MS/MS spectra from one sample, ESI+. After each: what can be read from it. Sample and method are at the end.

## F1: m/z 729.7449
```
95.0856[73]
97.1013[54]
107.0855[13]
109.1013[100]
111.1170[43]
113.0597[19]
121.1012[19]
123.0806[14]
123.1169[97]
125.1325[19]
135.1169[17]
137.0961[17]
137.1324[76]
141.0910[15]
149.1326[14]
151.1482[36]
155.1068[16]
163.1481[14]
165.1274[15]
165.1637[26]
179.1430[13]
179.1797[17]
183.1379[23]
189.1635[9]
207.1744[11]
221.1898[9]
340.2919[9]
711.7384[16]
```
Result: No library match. Formula candidates: C50H97O2+ 0.50. Precursor loses H2O to 711.7384. By mass alone: 165.1637 C12H21+, 163.1481 C12H19+, 151.1482 C11H19+, 149.1326 C11H17+, 137.1324 C10H17+, 135.1169 C10H15+, 125.1325 C9H17+, 123.1169 C9H15+, 121.1012 C9H13+, 111.1170 C8H15+, 109.1013 C8H13+, 107.0855 C8H11+, 97.1013 C7H13+, 95.0856 C7H11+. Elutes at 4208 s.

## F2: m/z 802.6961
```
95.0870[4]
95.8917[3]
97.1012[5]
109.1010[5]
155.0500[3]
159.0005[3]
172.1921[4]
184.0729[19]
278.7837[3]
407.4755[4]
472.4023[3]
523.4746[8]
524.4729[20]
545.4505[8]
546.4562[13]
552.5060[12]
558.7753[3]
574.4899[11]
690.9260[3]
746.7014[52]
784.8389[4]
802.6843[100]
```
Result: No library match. Formula: undetermined. By mass alone: 109.1010 C8H13+, 97.1012 C7H13+. Elutes at 4234 s.

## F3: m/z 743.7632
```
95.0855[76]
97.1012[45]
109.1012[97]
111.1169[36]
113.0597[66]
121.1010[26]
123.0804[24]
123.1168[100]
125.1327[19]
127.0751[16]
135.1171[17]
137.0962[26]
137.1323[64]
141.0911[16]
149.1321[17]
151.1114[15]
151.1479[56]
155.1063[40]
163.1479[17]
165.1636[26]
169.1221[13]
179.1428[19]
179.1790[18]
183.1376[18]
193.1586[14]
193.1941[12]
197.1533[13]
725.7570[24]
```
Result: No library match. Formula candidates: C51H99O2+ 0.82. If right, neutral C51H98O2, [M+H]+. If C51H99O2+: fragment formulas: 725.7570 C51H97O+, 197.1533 C12H21O2+, 193.1941 C14H25+, 193.1586 C13H21O+, 183.1376 C11H19O2+, 179.1790 C13H23+, 179.1428 C12H19O+, 169.1221 C10H17O2+, 165.1636 C12H21+, 163.1479 C12H19+, 155.1063 C9H15O2+, 151.1479 C11H19+, 151.1114 C10H15O+, 149.1321 C11H17+, 141.0911 C8H13O2+, 137.1323 C10H17+, 137.0962 C9H13O+, 135.1171 C10H15+, 127.0751 C7H11O2+, 125.1327 C9H17+, 123.1168 C9H15+, 123.0804 C8H11O+, 121.1010 C9H13+, 113.0597 C6H9O2+, 111.1169 C8H15+, 109.1012 C8H13+, 97.1012 C7H13+, 95.0855 C7H11+. Precursor loses H2O to 725.7570. Elutes at 4223 s.

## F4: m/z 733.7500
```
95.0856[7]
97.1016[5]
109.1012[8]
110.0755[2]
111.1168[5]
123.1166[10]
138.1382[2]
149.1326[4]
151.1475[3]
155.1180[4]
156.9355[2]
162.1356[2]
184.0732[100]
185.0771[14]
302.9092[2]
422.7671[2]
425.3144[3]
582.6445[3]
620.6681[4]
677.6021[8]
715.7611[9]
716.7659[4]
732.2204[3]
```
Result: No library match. Formula: undetermined. By mass alone: 123.1166 C9H15+, 111.1168 C8H15+, 109.1012 C8H13+, 95.0856 C7H11+. Elutes at 4214 s.

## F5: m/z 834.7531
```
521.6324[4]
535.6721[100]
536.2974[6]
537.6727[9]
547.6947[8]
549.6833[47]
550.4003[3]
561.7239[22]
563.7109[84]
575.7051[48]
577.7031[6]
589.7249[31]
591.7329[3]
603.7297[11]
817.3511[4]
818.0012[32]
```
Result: Composition C52H100NO6+; not identified further. This scan alone may not settle the call. Elutes at 4216 s.

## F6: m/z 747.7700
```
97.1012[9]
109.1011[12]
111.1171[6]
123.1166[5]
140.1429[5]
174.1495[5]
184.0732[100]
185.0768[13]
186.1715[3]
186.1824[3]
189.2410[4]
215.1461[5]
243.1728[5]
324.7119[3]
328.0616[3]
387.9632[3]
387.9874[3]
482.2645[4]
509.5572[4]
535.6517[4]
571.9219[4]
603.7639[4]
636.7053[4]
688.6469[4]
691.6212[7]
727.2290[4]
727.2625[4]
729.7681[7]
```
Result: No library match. Formula: undetermined. By mass alone: 111.1171 C8H15+, 109.1011 C8H13+, 97.1012 C7H13+. Elutes at 4205 s.

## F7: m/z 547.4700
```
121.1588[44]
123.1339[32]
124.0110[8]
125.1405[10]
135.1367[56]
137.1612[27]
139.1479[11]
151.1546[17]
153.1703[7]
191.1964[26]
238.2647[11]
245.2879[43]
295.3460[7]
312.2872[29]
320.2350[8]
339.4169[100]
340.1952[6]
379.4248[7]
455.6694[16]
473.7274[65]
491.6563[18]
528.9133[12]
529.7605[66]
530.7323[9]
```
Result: Composition C35H63O4+; not identified further. This scan alone may not settle the call. Elutes at 4206 s.

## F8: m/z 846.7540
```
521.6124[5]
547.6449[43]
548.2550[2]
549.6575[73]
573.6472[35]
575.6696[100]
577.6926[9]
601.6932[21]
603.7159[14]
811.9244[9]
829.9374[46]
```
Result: Composition C53H100NO6+; not identified further. This scan alone may not settle the call. Elutes at 4213 s.

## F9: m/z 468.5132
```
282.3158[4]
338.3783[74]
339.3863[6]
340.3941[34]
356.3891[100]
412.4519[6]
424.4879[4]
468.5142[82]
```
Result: C31H66NO+; most likely C31H66NO as [M]+. No structure assigned. Elutes at 4213 s.
Assigned peaks: 282.3158 = C19H40N+ (loss of C12H26O); 338.3783 = C23H48N+ (loss of C8H18O); 340.3941 = C23H50N+ (loss of C8H16O); 356.3891 = C23H50NO+ (loss of C8H16); 412.4519 = C27H58NO+ (loss of C4H8); 424.4879 = C29H62N+ (loss of C2H4O); 468.5142 = C31H66NO+ (precursor)

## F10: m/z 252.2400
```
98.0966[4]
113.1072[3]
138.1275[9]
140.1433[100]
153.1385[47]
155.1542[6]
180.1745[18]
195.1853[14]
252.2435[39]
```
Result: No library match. Formula: undetermined. Elutes at 4205 s.

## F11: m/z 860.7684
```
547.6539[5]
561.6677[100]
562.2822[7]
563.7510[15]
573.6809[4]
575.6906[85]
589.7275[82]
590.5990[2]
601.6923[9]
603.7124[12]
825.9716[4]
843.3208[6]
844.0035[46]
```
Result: Ion formula probably C54H102NO6+. Elutes at 4221 s.

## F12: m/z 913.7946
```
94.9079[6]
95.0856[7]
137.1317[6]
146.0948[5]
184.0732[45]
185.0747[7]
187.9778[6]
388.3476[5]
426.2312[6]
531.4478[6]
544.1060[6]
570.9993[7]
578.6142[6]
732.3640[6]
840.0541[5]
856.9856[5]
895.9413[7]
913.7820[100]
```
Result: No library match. Formula: undetermined. By mass alone: 137.1317 C10H17+, 95.0856 C7H11+. Elutes at 4207 s.

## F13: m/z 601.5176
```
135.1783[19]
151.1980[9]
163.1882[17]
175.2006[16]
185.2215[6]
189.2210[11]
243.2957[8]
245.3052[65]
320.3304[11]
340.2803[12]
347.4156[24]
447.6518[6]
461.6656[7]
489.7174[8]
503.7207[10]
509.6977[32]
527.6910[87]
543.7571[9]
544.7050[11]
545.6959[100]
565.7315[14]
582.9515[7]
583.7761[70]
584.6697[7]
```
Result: Ion formula probably C39H69O4+. This scan alone may not settle the call. Elutes at 4210 s.

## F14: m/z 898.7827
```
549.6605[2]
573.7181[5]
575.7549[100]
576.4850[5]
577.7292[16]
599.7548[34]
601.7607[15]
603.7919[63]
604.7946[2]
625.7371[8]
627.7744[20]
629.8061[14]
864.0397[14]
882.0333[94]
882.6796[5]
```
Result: Ion formula probably C57H104NO6+. Elutes at 4239 s.

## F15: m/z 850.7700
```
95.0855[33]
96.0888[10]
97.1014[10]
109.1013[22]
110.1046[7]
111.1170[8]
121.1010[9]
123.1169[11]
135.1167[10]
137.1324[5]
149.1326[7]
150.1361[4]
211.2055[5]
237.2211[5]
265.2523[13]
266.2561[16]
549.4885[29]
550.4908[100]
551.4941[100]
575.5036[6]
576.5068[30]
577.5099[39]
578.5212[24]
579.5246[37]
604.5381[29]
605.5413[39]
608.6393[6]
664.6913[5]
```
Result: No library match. Formula: undetermined. By mass alone: 149.1326 C11H17+, 137.1324 C10H17+, 135.1167 C10H15+, 123.1169 C9H15+, 121.1010 C9H13+, 111.1170 C8H15+, 109.1013 C8H13+, 97.1014 C7H13+, 95.0855 C7H11+. Elutes at 4236 s.

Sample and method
Source: Homo sapiens
MS platform: LTQ Orbitrap Velos
Treatment: mock infection
Method: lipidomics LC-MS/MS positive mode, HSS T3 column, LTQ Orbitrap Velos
Time: 48 h
Material: primary human airway epithelial cells
Data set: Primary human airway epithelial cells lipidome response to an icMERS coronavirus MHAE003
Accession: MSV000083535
